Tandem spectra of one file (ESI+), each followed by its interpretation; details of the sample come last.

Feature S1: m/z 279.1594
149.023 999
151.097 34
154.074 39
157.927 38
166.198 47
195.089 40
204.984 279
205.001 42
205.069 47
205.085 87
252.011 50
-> [M+H]+ of C16H22O4; a weak lead is Dibutyl phthalate, CCCCOC(=O)c1ccccc1C(=O)OCCCC or something close to it. Estimated probability 0.53. RT = 963 s.
Assigned peaks: 149.023: C8H5O3+ (C8H18O lost); 205.085: C12H13O3+ (C4H10O lost)
Chance of each structure for C16H22O4 [M+H]+: Dibutyl phthalate, CCCCOC(=O)c1ccccc1C(=O)OCCCC: 0.53; Butyl isobutyl phthalate, CCCCOC(=O)c1ccccc1C(=O)OCC(C)C: 0.07; Diisobutyl phthalate, CC(C)COC(=O)c1ccccc1C(=O)OCC(C)C: 0.03; not listed: 0.37

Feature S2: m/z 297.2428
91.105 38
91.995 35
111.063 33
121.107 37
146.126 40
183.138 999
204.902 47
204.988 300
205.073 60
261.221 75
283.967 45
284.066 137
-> Likely formula C18H32O3 ([M+H]+, ion C18H33O3+). Estimated probability 0.80. RT = 1028 s.
Assigned peaks: 183.138: C11H19O2+ (C7H14O lost); 261.221: C18H29O+ (2 H2O lost)

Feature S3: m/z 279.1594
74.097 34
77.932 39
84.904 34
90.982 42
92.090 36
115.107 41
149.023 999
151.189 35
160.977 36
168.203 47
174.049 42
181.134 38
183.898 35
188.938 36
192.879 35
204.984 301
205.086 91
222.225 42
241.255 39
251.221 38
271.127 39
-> [M+H]+ of C16H22O4; a weak lead is Dibutyl phthalate, CCCCOC(=O)c1ccccc1C(=O)OCCCC or something close to it. Likely class: Benzene and substituted derivatives. Estimated probability 0.63. RT = 965 s.
Assigned peaks: 149.023: C8H5O3+ (C8H18O lost); 205.086: C12H13O3+ (C4H10O lost)
Chance of each structure for C16H22O4 [M+H]+: Dibutyl phthalate, CCCCOC(=O)c1ccccc1C(=O)OCCCC: 0.43; Butyl isobutyl phthalate, CCCCOC(=O)c1ccccc1C(=O)OCC(C)C: 0.06; Diisobutyl phthalate, CC(C)COC(=O)c1ccccc1C(=O)OCC(C)C: 0.03; not listed: 0.48

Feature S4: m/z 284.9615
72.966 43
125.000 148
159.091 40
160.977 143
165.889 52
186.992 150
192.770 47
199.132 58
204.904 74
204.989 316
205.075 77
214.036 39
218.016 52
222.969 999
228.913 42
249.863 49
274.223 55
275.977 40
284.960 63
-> Likely Tris(2-chloroethyl) phosphate, O=P(OCCCl)(OCCCl)OCCCl (C6H12Cl3O4P, [M+H]+). This scan alone may not settle the call. Estimated probability 0.87. RT = 997 s.
Chance of each structure for C6H12Cl3O4P [M+H]+: Tris(2-chloroethyl) phosphate, O=P(OCCCl)(OCCCl)OCCCl: 0.87; not listed: 0.13

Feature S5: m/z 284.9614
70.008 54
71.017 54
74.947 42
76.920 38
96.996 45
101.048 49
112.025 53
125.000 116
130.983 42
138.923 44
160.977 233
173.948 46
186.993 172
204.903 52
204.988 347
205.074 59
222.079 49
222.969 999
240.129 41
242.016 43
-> The ion is C6H13Cl3O4P+. This scan alone may not settle the call. RT = 986 s

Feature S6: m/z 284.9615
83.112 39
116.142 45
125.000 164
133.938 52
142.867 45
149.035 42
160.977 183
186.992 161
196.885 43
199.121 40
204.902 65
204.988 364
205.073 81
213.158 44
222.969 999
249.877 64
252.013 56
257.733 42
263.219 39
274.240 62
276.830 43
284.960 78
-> Likely Tris(2-chloroethyl) phosphate, O=P(OCCCl)(OCCCl)OCCCl (C6H12Cl3O4P, [M+H]+). This scan alone may not settle the call. Estimated probability 0.89. RT = 1024 s.
Chance of each structure for C6H12Cl3O4P [M+H]+: Tris(2-chloroethyl) phosphate, O=P(OCCCl)(OCCCl)OCCCl: 0.89; not listed: 0.11

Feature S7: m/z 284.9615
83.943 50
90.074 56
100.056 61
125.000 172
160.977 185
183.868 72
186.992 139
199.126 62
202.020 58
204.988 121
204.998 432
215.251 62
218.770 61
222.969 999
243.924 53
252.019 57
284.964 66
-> Likely Tris(2-chloroethyl) phosphate, O=P(OCCCl)(OCCCl)OCCCl (C6H12Cl3O4P, [M+H]+). This scan alone may not settle the call. Estimated probability 0.87. RT = 1109 s.
Chance of each structure for C6H12Cl3O4P [M+H]+: Tris(2-chloroethyl) phosphate, O=P(OCCCl)(OCCCl)OCCCl: 0.87; not listed: 0.13

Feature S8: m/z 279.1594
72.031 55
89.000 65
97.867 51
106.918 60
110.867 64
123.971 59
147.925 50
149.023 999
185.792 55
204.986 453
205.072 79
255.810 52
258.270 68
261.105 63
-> [M+H]+ of C16H22O4; a weak lead is Dibutyl phthalate, CCCCOC(=O)c1ccccc1C(=O)OCCCC or something close to it. This scan alone may not settle the call. Estimated probability 0.59. RT = 968 s.
Assigned peaks: 149.023: C8H5O3+ (C8H18O lost)
Chance of each structure for C16H22O4 [M+H]+: Dibutyl phthalate, CCCCOC(=O)c1ccccc1C(=O)OCCCC: 0.35; Butyl isobutyl phthalate, CCCCOC(=O)c1ccccc1C(=O)OCC(C)C: 0.05; Diisobutyl phthalate, CC(C)COC(=O)c1ccccc1C(=O)OCC(C)C: 0.03; not listed: 0.57

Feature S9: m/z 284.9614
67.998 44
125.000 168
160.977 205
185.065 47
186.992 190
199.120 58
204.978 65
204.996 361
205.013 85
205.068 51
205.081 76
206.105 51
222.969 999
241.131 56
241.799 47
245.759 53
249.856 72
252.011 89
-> The ion is C6H13Cl3O4P+. This scan alone may not settle the call. RT = 1117 s

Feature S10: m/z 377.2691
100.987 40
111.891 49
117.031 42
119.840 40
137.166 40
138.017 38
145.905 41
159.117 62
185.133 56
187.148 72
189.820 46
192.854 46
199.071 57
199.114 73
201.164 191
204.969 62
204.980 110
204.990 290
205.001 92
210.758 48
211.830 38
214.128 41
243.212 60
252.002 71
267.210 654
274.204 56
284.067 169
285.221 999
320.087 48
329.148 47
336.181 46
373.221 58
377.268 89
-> Ranked ion formulas (unconfirmed): C23H37O4+, score 0.54. Under C23H37O4+: peaks explained: 285.221 C20H29O+, 267.210 C20H27+, 201.164 C15H21+, 187.148 C14H19+, 185.133 C14H17+, 159.117 C12H15+. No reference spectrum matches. RT = 1080 s

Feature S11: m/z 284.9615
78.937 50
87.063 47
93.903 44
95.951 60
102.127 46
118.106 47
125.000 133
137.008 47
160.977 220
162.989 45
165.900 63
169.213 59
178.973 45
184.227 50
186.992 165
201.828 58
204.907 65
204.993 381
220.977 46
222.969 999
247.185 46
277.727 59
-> Likely Tris(2-chloroethyl) phosphate, O=P(OCCCl)(OCCCl)OCCCl (C6H12Cl3O4P, [M+H]+). This scan alone may not settle the call. Estimated probability 0.87. RT = 1115 s.
Chance of each structure for C6H12Cl3O4P [M+H]+: Tris(2-chloroethyl) phosphate, O=P(OCCCl)(OCCCl)OCCCl: 0.87; not listed: 0.13

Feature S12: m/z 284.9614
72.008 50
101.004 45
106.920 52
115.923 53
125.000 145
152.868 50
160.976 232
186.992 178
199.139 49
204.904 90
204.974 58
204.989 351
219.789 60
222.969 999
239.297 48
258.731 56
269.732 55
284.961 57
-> [M+H]+ of C6H12Cl3O4P; best candidate, uncertain: Tris(2-chloroethyl) phosphate, O=P(OCCCl)(OCCCl)OCCCl. This scan alone may not settle the call. Estimated probability 0.67. RT = 1010 s.
Chance of each structure for C6H12Cl3O4P [M+H]+: Tris(2-chloroethyl) phosphate, O=P(OCCCl)(OCCCl)OCCCl: 0.67; 2-[bis(2-chloroethoxy)phosphoryl]ethyl hypochlorite, O=P(CCOCl)(OCCCl)OCCCl: 0.03; not listed: 0.30

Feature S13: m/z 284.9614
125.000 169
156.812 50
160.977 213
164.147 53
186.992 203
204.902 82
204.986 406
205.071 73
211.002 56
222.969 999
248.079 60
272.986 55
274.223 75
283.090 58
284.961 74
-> Likely Tris(2-chloroethyl) phosphate, O=P(OCCCl)(OCCCl)OCCCl (C6H12Cl3O4P, [M+H]+). Likely class: Organic phosphoric acids and derivatives. This scan alone may not settle the call. Estimated probability 0.85. RT = 1002 s.
Chance of each structure for C6H12Cl3O4P [M+H]+: Tris(2-chloroethyl) phosphate, O=P(OCCCl)(OCCCl)OCCCl: 0.85; not listed: 0.15

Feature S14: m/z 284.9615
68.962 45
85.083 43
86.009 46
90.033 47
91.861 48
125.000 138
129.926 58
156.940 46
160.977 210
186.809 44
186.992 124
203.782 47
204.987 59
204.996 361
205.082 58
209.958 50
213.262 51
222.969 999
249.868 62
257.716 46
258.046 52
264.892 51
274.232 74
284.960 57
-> Likely Tris(2-chloroethyl) phosphate, O=P(OCCCl)(OCCCl)OCCCl (C6H12Cl3O4P, [M+H]+). This scan alone may not settle the call. Estimated probability 0.87. RT = 1107 s.
Chance of each structure for C6H12Cl3O4P [M+H]+: Tris(2-chloroethyl) phosphate, O=P(OCCCl)(OCCCl)OCCCl: 0.87; not listed: 0.13

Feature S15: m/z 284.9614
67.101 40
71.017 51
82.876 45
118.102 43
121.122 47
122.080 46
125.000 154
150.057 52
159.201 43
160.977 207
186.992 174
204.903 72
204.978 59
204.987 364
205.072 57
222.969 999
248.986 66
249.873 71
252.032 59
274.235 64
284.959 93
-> [M+H]+ of C6H12Cl3O4P; best candidate, uncertain: Tris(2-chloroethyl) phosphate, O=P(OCCCl)(OCCCl)OCCCl. This scan alone may not settle the call. Estimated probability 0.67. RT = 1016 s.
Chance of each structure for C6H12Cl3O4P [M+H]+: Tris(2-chloroethyl) phosphate, O=P(OCCCl)(OCCCl)OCCCl: 0.67; 2-[bis(2-chloroethoxy)phosphoryl]ethyl hypochlorite, O=P(CCOCl)(OCCCl)OCCCl: 0.03; not listed: 0.30

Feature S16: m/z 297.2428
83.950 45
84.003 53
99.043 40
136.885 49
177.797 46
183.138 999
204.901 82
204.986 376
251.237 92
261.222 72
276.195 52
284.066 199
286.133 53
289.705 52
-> Likely formula C18H32O3 ([M+H]+, ion C18H33O3+). Estimated probability 0.80. RT = 1025 s.
Assigned peaks: 99.043: C5H7O2+ (C13H26O lost); 183.138: C11H19O2+ (C7H14O lost); 251.237: C17H31O+ (CH2O2 lost); 261.222: C18H29O+ (2 H2O lost)

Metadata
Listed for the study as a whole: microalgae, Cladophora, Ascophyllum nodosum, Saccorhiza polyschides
Mass spectrometer: LTQ Orbitrap
Study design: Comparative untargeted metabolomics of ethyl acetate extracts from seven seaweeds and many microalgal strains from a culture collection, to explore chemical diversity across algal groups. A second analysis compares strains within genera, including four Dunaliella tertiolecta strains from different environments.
Material: microalgal culture extract
Strain: CCAP 849-7
Extract: ethyl acetate
Data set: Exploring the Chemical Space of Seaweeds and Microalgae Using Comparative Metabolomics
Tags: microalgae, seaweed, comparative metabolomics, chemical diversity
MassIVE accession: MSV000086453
